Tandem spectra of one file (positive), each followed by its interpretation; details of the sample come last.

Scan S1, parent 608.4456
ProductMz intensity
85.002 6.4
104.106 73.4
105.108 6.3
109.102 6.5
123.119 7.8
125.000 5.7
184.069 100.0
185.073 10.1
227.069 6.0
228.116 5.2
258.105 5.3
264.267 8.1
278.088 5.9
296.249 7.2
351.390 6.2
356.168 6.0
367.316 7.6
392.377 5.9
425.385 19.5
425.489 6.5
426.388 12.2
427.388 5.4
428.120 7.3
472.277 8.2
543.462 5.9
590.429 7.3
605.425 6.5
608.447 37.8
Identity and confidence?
Fragments with one fitting formula: 109.102 C8H13+, 104.106 C5H14NO+. Often a marker: 104.106 (choline); isomers are possible. RT = 9.8 min

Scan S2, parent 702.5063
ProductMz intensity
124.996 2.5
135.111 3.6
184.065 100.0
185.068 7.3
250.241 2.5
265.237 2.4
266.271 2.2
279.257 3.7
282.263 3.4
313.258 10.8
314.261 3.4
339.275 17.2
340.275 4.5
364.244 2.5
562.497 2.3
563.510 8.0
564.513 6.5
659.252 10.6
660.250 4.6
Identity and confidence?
A weak lead: PA 35:3, C38H69O8P, [M+NH4]+. RT = 10.7 min

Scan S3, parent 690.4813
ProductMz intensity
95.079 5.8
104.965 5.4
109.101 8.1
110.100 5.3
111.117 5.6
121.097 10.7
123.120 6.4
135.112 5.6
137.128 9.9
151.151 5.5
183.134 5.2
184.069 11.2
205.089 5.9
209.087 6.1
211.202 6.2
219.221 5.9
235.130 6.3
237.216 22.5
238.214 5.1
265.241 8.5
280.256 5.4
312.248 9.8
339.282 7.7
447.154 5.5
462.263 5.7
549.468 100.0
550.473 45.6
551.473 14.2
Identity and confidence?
Fragments with one fitting formula: 111.117 C8H15+, 109.101 C8H13+. RT = 12.0 min

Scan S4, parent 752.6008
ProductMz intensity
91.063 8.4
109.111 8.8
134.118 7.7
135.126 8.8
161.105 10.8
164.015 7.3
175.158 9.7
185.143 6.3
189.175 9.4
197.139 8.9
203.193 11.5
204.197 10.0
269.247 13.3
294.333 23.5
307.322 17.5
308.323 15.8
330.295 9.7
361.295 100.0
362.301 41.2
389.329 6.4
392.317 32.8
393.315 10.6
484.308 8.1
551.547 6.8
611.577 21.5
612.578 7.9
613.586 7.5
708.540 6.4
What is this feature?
Mass differences fit C2H8NO4P to 611.577. Fragments with one fitting formula: 134.118 C6H16NO2+. RT = 16.2 min

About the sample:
Organism or sample type: Homo sapiens
Instrument: maXis
Preparation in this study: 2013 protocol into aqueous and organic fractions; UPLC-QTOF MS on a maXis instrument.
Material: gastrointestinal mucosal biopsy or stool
Method: organic extract, maXis
Project: Human dataset
